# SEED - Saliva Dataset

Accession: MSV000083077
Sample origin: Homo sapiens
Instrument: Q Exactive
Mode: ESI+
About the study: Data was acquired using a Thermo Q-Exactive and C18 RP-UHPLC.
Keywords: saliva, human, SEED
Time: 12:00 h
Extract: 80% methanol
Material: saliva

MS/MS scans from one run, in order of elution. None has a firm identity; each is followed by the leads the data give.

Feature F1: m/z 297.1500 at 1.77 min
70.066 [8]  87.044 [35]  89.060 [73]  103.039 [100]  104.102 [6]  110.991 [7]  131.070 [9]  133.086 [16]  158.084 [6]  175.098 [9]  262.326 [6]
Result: Probably not a sample metabolite as such: magnesium adduct ion, MgC10H24N3O4Na+.

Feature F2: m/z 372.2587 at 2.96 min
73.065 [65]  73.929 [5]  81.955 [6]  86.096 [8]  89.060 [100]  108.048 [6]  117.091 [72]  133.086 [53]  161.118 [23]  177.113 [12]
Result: Likely CCOCCOCCOCCOCCOCCOCCOCCO (C16H34O8, [M+NH4]+). Likely class: Organooxygen compounds.
Peaks: m/z 73.065 C4H9O+ | m/z 89.060 C4H9O2+ | m/z 117.091 C6H13O2+ | m/z 133.086 C6H13O3+ | m/z 161.118 C8H17O3+ | m/z 177.113 C8H17O4+
Possible structures for C16H34O8 [M+NH4]+ (probability): CCOCCOCCOCCOCCOCCOCCOCCO: 72% | not listed: 28%

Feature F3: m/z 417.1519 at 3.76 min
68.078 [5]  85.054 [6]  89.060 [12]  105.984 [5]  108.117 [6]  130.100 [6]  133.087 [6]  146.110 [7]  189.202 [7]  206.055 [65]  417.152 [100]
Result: Ion formula probably C20H26NaO8+.
Peaks: m/z 89.060 C4H9O2+ | m/z 146.110 C11H14+• | m/z 206.055 C9H11NaO4+• | m/z 417.152 C20H26NaO8+ precursor
Possible structures for C20H26O8 [M+Na]+ (probability): COc1ccc(COc2cc(OC)c(OC)c(OC)c2)cc1OCC(O)CO: 12% | not listed: 88%
